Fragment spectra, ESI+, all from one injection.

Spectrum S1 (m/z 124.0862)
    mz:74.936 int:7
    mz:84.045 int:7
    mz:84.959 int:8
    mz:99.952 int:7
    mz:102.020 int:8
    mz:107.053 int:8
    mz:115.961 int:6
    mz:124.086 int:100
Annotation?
Best ion formula, uncertain: C6H10N3+. This scan alone may not settle the call. RT 6.0 min.

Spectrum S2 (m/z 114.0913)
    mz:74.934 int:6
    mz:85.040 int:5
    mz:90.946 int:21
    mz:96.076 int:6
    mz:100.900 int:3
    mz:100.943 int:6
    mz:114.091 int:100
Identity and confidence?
Best ion formula, uncertain: C6H12NO+. RT 4.1 min.

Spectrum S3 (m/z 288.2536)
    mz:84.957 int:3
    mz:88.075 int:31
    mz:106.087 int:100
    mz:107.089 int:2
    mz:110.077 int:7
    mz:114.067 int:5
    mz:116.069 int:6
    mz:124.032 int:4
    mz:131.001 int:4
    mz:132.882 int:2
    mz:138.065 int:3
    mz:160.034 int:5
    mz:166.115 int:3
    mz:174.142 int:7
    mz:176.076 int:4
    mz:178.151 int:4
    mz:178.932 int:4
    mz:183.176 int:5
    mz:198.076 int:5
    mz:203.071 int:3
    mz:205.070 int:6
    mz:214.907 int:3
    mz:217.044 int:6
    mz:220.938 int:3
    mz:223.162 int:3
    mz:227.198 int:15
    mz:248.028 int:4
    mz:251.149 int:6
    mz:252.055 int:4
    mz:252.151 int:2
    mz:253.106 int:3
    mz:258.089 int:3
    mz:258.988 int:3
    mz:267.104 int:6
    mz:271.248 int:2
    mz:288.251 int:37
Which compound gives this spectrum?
Tentatively Lauryl diethanolamide, CCCCCCCCCCCC(=O)N(CCO)CCO or a related isomer (C16H33NO3, [M+H]+). Confidence 0.57. RT 4.0 min.
Possible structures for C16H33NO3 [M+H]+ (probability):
Lauryl diethanolamide, CCCCCCCCCCCC(=O)N(CCO)CCO: 57%
not listed: 43%
Assigned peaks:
88.075 C4H10NO+
106.087 C4H12NO2+ (C12H22O lost)
288.251 C16H34NO3+ (precursor)

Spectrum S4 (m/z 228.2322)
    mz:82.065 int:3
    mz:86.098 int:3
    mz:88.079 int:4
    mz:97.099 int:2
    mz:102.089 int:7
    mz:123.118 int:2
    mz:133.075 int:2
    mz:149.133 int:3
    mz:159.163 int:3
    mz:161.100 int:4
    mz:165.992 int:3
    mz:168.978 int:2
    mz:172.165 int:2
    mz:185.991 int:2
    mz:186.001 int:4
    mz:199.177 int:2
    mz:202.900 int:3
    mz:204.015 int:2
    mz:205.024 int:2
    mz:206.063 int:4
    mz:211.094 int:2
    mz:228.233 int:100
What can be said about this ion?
The ion is C14H30NO+. This scan alone may not settle the call. RT 5.3 min.

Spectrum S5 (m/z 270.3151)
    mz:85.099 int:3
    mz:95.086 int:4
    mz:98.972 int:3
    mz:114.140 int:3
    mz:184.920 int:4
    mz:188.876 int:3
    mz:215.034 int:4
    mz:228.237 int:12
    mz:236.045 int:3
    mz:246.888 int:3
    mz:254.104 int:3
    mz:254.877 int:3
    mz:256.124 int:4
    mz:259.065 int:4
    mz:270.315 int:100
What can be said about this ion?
Best ion formula, uncertain: C18H40N+. RT 5.3 min.

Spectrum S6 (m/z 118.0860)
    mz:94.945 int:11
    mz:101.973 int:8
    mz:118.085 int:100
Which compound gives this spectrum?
Best ion formula, uncertain: C5H12NO2+. This scan alone may not settle the call. RT 5.7 min.

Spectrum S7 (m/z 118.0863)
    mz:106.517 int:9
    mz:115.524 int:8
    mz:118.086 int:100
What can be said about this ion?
Best ion formula, uncertain: C5H12NO2+. This scan alone may not settle the call. RT 5.2 min.

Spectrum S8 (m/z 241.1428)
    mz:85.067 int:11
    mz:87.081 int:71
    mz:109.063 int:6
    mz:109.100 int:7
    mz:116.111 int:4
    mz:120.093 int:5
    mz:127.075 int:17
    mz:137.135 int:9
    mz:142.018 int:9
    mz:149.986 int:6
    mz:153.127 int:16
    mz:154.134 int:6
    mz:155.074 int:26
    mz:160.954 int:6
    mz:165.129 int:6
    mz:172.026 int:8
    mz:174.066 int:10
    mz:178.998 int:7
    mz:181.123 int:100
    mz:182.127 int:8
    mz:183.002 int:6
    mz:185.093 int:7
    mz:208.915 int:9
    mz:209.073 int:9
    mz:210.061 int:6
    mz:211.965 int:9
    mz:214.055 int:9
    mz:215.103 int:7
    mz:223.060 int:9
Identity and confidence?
Best ion formula, uncertain: C13H21O4+. This scan alone may not settle the call. Confidence 0.79. RT 3.7 min.
Possible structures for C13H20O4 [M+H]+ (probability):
methyl 2-hydroxy-4-oxo-6-pentylcyclohex-2-ene-1-carboxylate, CCCCCC1CC(=O)C=C(O)C1C(=O)OC: 13%
not listed: 87%
Assigned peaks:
87.081 C5H11O+ (C8H10O3 lost)
109.100 C8H13+ (C5H8O4 lost)
127.075 C7H11O2+ (C6H10O2 lost)
153.127 C10H17O+ (C3H4O3 lost)
181.123 C11H17O2+ (C2H4O2 lost)

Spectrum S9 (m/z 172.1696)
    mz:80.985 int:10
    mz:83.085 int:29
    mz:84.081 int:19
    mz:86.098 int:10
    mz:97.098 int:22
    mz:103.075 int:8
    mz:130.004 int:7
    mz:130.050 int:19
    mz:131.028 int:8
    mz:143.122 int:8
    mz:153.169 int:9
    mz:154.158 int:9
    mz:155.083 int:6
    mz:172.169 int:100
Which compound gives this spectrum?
C10H22NO+; most likely C10H21NO as [M+H]+. No structure assigned. RT 4.6 min.

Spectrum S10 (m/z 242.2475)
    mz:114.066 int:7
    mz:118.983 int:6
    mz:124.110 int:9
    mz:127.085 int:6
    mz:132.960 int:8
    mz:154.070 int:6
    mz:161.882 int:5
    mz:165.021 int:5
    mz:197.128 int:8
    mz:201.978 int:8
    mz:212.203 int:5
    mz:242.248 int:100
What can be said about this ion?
Best ion formula, uncertain: C15H32NO+. This scan alone may not settle the call. RT 6.0 min.

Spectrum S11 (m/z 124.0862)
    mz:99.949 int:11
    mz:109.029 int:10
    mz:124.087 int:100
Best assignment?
The ion is C6H10N3+. This scan alone may not settle the call. RT 4.8 min.

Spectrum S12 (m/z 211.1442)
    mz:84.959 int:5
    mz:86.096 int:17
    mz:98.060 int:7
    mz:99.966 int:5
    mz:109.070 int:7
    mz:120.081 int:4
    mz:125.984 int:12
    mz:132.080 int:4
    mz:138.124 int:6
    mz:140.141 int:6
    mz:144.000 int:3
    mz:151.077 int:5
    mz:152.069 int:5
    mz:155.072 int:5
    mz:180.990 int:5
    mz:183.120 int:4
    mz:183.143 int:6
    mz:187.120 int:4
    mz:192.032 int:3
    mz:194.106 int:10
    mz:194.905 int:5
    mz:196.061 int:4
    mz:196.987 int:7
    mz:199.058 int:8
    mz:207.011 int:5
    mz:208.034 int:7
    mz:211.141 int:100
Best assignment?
Low-mass fragments fit 98.060 C5H8NO+, 86.096 C5H12N+. RT 4.8 min.

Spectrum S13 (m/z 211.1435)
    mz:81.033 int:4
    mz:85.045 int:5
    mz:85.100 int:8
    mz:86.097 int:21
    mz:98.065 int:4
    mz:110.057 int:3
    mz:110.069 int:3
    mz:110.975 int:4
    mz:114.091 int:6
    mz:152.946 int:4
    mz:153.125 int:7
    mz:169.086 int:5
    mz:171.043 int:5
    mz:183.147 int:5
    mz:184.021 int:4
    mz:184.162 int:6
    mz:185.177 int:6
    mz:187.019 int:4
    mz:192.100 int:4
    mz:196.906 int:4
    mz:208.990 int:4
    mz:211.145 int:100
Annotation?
Low-mass fragments fit 114.091 C6H12NO+, 81.033 C5H5O+. RT 5.3 min.

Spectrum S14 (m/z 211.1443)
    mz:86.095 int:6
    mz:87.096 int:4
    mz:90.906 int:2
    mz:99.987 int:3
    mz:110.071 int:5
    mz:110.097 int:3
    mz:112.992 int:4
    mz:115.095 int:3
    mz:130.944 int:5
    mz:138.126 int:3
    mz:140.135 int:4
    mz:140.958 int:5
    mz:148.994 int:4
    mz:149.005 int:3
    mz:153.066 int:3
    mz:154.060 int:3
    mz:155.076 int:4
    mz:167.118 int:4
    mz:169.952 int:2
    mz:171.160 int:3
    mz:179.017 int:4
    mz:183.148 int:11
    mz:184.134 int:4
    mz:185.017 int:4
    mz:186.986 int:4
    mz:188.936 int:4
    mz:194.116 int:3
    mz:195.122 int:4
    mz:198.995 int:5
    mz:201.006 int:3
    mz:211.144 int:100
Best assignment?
Best ion formula, uncertain: C11H19N2O2+. RT 4.0 min.

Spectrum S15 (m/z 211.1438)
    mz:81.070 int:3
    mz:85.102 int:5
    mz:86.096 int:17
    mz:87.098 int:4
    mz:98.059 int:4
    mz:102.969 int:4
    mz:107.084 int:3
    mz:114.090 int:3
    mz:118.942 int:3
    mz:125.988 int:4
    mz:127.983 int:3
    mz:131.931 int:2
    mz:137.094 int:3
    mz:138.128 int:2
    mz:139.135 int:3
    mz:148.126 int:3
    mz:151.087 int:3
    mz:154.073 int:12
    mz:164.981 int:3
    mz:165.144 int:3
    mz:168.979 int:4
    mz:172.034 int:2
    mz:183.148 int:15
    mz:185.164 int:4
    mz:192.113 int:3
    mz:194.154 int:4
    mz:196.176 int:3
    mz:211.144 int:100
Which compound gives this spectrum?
Tentatively Cyclo(proline-leucine), CC(C)CC1NC(=O)C2CCCN2C1=O or a related isomer (C11H18N2O2, [M+H]+). RT 4.4 min.

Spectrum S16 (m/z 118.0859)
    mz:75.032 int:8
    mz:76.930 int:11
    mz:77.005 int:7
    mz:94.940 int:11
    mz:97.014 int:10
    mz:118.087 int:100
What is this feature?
Best ion formula, uncertain: C5H12NO2+. RT 5.9 min.

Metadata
Organism listed for the study: Homo sapiens
Mass spectrometer: maXis
Study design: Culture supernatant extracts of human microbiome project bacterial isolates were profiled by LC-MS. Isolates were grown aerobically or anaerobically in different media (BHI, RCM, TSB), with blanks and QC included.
Setting: aerobic
Extract: SPE, 100% methanol elution
Medium: reinforced clostridial medium
Material: culture supernatant
Strain: Staphylococcus warneri SK66
Method: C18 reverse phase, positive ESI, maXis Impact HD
Study: HMP cultures full set
Tags: bacteria, cultures, gut
